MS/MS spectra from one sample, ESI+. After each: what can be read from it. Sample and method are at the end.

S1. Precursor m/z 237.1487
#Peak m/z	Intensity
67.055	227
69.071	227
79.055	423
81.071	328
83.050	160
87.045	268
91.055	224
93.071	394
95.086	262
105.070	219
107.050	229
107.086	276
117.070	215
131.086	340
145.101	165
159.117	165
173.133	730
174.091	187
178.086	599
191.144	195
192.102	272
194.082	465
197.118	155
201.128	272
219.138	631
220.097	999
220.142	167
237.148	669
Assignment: Precursor loses H2O to 219.138, 2 H2O to 201.128, CH2O2 to 191.144, CH2O2 + H2O to 173.133. C14H21O3+; most likely C14H20O3 as [M+H]+. No structure assigned. (p = 0.81). tR 554 s.

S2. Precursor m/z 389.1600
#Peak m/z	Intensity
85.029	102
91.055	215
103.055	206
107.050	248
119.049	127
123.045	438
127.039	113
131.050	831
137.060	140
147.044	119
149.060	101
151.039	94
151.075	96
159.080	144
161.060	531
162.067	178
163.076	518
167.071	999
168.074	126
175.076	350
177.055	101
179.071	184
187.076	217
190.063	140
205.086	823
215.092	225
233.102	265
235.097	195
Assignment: Assigned ions: 205.086 C12H13O3+, 167.071 C9H11O3+, 163.076 C10H11O2+, 161.060 C10H9O2+, 131.050 C9H7O+, 123.045 C7H7O2+. [M+H-H2O]+ of C21H26O8; a weak lead is COc1cc(C=CCO)ccc1OC(CO)C(O)c1cc(OC)c(O)c(OC)c1 or something close to it. (p = 0.50). tR 554 s.
Candidates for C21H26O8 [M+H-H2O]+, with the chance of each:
- COc1cc(C=CCO)ccc1OC(CO)C(O)c1cc(OC)c(O)c(OC)c1: 41%
- COc1cc(C(O)C(CO)Oc2c(OC)cc(C=CCO)cc2OC)ccc1O: 4%
- none of these: 55%

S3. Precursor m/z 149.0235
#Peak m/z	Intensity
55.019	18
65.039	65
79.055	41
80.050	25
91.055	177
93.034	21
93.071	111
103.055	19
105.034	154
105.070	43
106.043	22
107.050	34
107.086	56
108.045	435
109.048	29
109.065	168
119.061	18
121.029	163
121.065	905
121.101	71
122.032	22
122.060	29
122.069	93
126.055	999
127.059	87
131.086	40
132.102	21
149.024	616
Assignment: Precursor loses CO to 121.029, CO2 to 105.034. The ion is C8H5O3+. Possibly formed in the source. Some main peaks are unassigned, so the spectrum may be mixed. tR 555 s.

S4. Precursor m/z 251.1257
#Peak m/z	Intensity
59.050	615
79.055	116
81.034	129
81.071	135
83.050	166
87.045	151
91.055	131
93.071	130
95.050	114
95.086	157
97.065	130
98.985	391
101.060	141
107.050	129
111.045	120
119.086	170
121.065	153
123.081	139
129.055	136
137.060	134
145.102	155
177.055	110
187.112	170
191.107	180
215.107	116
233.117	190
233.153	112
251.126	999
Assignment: C12H20NaO4+; most likely C12H20O4 as [M+Na]+. No structure assigned. Another ion of the same compound would help confirm this. (p = 0.73). tR 555 s.

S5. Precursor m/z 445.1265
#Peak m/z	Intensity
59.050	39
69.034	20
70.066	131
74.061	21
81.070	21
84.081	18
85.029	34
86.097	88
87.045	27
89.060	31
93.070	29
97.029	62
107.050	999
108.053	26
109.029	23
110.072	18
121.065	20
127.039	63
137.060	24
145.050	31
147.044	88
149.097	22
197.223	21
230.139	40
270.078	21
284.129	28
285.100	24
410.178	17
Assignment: By mass alone: 107.050 C7H7O+, 97.029 C5H5O2+, 86.097 C5H12N+. tR 556 s.

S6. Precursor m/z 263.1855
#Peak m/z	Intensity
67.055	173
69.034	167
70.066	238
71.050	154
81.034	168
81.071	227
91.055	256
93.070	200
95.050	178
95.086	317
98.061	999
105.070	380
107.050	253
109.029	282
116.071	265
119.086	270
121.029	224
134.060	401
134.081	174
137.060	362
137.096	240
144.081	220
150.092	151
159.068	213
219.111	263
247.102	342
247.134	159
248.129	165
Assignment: By mass alone: 134.060 C8H8NO+, 119.086 C9H11+, 98.061 C5H8NO+. tR 558 s.

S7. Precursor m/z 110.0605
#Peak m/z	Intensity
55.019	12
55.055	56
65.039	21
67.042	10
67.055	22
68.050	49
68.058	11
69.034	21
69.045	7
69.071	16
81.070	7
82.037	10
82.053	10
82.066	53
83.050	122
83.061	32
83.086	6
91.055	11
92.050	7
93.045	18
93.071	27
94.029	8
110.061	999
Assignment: Precursor loses HCN to 83.050, CO to 82.066, C2H2O to 68.050, HNCO to 67.055. Fragment formulas: 83.050 C5H7O+, 82.066 C5H8N+, 55.055 C4H7+. C6H8NO+; most likely C6H7NO as [M+H]+. No structure assigned. (p = 0.71). tR 559 s.

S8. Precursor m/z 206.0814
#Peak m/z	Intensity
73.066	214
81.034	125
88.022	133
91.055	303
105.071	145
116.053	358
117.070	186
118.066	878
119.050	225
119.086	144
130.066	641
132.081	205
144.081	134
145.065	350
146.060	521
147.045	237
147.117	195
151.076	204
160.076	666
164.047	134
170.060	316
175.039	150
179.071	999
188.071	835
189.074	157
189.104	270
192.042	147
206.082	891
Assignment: Precursor loses H2O to 188.071, HCN to 179.071, CH2O2 to 160.076, C2H4O2 to 146.060. Assigned ions: 179.071 C10H11O3+, 118.066 C8H8N+. [M+H]+ of C11H11NO3, probably Indolelactic acid, O=C(O)C(O)Cc1c[nH]c2ccccc12. (p = 0.77). tR 559 s.
Candidates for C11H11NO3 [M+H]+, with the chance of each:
- Indolelactic acid, O=C(O)C(O)Cc1c[nH]c2ccccc12: 77%
- none of these: 23%

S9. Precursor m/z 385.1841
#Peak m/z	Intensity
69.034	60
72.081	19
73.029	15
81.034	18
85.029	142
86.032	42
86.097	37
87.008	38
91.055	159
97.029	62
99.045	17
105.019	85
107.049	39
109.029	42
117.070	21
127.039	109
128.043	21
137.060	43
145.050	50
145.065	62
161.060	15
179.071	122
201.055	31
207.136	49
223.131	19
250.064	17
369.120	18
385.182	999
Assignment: Precursor loses C6H10O5 to 223.131. By mass alone: 127.039 C6H7O3+, 91.055 C7H7+, 85.029 C4H5O2+. Often a marker: 91.055 (benzyl or tropylium); isomers are possible. tR 561 s.

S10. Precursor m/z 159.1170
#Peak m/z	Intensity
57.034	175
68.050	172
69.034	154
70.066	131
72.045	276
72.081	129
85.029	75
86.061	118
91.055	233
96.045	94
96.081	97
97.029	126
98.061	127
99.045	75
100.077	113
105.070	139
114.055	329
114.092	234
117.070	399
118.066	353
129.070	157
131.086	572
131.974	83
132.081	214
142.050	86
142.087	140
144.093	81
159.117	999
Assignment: Precursor loses C2H4 to 131.086, C3H6 to 117.070, C5H8 to 91.055. By mass alone: 131.086 C10H11+, 117.070 C9H9+, 91.055 C7H7+. Often a marker: 91.055 (benzyl or tropylium); isomers are possible. tR 562 s.

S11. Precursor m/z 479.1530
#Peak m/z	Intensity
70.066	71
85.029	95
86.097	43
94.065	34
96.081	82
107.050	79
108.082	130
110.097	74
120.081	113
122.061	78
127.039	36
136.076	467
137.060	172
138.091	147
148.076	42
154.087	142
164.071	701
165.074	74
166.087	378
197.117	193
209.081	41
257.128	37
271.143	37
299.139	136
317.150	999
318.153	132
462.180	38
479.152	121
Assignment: By mass alone: 154.087 C8H12NO2+, 136.076 C8H10NO+, 108.082 C7H10N+. Often a marker: 136.076 (tyrosine immonium); isomers are possible. tR 562 s.

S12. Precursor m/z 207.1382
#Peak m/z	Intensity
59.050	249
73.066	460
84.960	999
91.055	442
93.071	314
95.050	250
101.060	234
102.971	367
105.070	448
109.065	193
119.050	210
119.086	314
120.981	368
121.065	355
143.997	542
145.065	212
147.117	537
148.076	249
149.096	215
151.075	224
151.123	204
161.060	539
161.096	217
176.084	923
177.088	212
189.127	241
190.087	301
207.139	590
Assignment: Precursor loses H2O to 189.127, C2H6O to 161.096, C4H8 to 151.075, C2H4O2 to 147.117. Main product ions: 147.117 C11H15+, 73.066 C4H9O+. The ion is C13H19O2+. (p = 0.99). tR 564 s.

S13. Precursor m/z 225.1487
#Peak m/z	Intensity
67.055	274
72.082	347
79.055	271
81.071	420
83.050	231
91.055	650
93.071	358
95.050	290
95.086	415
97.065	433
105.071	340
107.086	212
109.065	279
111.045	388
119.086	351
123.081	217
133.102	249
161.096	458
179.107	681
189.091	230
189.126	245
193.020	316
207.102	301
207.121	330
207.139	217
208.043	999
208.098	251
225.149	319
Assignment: Precursor loses H2O to 207.139, C2H6O to 179.107. Main product ions: 179.107 C11H15O2+, 161.096 C11H13O+, 97.065 C6H9O+, 95.086 C7H11+, 91.055 C7H7+, 81.071 C6H9+. The ion is C13H21O3+. (p = 1.00). tR 564 s.
Candidates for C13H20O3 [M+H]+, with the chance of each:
- Methyl jasmonate, CCC=CCC1C(=O)CCC1CC(=O)OC: 25%
- 9-Ethoxy-10-oxatricyclo[7.2.1.0(1,6)]dodecan-11-one, CCOC12CCC3CCCCC3(C1)C(=O)O2: 3%
- none of these: 72%

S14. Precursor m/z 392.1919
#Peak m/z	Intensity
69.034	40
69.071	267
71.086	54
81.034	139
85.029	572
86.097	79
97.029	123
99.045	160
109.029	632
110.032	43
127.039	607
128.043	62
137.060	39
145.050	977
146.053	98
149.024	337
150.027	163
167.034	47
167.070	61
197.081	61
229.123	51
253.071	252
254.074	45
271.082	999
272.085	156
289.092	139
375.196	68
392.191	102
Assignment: Fragments: 145.050 C6H9O4+, 127.039 C6H7O3+, 109.029 C6H5O2+, 85.029 C4H5O2+. C17H30NO9+; most likely C17H26O9 as [M+NH4]+. No structure assigned. (p = 0.96). tR 565 s.

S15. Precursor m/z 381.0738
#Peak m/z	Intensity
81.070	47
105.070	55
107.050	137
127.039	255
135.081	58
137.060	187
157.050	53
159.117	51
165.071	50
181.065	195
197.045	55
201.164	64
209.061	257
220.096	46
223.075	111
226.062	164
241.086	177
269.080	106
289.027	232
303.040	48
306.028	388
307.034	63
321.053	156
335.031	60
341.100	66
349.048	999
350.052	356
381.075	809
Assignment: Precursor loses CH4O to 349.048, C2H4O2 to 321.053. By mass alone: 127.039 C6H7O3+, 107.050 C7H7O+, 105.070 C8H9+. tR 567 s.

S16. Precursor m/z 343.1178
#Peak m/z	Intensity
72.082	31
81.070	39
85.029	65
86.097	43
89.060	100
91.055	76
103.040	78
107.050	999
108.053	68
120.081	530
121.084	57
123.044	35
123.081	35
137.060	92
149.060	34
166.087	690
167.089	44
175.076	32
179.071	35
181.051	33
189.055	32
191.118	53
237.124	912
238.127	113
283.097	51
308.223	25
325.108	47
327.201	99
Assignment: By mass alone: 120.081 C8H10N+, 107.050 C7H7O+, 89.060 C4H9O2+. Often a marker: 120.081 (phenylalanine immonium); isomers are possible. tR 574 s.

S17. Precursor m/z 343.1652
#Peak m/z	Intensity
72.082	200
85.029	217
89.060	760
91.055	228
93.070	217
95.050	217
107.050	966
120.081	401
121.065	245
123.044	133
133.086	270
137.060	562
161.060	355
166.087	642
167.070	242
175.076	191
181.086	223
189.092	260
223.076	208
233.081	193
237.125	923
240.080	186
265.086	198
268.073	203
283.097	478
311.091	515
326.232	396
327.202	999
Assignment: Fragment formulas: 237.125 C12H17N2O3+, 166.087 C9H12NO2+, 137.060 C8H9O2+, 107.050 C7H7O+. C19H23N2O4+; most likely C19H22N2O4 as [M+H]+. No structure assigned. (p = 0.81). tR 576 s.

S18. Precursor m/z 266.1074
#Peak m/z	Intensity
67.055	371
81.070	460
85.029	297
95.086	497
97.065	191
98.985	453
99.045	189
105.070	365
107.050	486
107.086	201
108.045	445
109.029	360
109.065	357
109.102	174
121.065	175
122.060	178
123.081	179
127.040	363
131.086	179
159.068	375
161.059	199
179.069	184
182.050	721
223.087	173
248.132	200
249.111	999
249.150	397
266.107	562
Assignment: Tentative composition C11H16N5OS+. The call may need more than this one scan. (p = 0.72). tR 577 s.

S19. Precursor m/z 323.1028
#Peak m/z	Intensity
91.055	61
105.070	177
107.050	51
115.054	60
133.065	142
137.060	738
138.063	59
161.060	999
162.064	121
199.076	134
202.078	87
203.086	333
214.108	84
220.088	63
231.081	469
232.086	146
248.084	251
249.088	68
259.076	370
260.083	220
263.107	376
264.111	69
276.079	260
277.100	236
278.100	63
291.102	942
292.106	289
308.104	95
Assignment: C18H15N2O4+; most likely C18H14N2O4 as [M+H]+. No structure assigned. A better scan would help confirm this. (p = 0.76). tR 579 s.

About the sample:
Sample origin: Cyrtopodium glutiniferum
Mass spectrometer: Q Exactive Plus
Preparation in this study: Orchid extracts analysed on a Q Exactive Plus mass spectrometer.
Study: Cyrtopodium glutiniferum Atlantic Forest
